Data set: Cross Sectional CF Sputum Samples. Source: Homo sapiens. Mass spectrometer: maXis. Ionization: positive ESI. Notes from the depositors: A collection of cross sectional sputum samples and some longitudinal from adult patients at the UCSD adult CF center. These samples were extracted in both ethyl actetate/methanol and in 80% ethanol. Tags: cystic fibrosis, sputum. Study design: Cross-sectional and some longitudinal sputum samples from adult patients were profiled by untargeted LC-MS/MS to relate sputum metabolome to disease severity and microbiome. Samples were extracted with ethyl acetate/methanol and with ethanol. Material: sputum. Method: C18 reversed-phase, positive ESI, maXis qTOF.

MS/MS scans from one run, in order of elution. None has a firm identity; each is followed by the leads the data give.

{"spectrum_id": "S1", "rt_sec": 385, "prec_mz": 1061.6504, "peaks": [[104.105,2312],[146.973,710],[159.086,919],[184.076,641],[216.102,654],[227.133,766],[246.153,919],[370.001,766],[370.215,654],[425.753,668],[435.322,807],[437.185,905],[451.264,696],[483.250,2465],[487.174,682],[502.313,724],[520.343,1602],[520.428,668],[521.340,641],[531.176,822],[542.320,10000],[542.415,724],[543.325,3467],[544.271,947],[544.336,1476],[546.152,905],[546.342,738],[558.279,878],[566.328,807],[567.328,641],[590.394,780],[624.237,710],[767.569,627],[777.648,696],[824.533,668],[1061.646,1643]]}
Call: Tentative composition C52H100N2NaO14P2+. This scan alone may not settle the call. Some main peaks are unassigned, so the spectrum may be mixed.

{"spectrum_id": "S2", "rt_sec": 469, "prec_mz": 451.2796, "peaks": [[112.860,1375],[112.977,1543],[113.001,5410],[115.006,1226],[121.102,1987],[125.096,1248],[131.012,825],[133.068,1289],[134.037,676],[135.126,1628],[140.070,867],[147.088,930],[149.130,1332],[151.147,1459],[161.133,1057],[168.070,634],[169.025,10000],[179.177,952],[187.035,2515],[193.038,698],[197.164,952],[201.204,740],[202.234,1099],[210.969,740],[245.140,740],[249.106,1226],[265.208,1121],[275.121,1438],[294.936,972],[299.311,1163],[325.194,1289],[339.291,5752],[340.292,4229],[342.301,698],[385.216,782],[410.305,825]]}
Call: By mass alone: 161.133 C12H17+, 121.102 C9H13+.

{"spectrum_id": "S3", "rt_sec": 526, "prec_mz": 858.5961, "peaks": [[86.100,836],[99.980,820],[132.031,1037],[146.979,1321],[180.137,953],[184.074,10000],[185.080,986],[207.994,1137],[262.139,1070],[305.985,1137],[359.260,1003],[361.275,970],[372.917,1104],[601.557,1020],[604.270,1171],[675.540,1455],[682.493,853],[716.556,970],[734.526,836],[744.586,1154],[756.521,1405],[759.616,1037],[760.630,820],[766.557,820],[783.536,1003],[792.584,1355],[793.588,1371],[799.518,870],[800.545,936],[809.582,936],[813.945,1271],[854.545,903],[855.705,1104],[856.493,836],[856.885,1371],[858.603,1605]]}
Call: A weak lead: PC 42:8, C50H84NO8P, [M+H]+. Confidence 0.58.
Annotated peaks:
- 858.603: C50H85NO8P+ precursor
- 792.584: C46H83NO7P+ (C4H2O lost)
- 783.536: C47H76O7P+ (C3H9NO lost)
- 756.521: C49H73O4P+•
- 601.557: C40H73O3+
- 361.275: C23H37O3+
- 180.137: C11H18NO+

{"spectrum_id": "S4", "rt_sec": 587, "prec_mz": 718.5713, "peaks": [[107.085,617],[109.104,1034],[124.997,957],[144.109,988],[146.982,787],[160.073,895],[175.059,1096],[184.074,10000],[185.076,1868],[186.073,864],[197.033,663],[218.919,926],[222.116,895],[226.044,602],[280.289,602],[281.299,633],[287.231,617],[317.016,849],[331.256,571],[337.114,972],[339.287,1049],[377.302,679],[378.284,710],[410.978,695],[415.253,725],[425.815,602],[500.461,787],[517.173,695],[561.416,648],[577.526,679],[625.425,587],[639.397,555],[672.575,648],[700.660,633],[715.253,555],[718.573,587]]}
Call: Likely the lipid PC O-32:1 (C40H80NO7P, [M+H]+). Confidence 0.75.
Annotated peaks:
- 718.573: C40H81NO7P+ precursor
- 377.302: C24H41O3+
- 339.287: C21H39O3+
- 107.085: C8H11+

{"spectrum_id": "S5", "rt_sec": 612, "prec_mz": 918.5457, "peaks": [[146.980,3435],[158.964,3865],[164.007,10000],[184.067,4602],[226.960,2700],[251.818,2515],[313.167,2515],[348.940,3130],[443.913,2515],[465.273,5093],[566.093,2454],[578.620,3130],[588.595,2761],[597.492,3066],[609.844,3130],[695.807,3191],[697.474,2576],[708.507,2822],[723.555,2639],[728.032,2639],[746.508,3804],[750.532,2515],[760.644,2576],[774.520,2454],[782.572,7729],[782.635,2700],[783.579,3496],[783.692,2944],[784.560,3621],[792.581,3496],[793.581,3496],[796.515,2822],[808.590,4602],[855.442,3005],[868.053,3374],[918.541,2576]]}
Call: Tentative composition C48H82NNaO12P+.
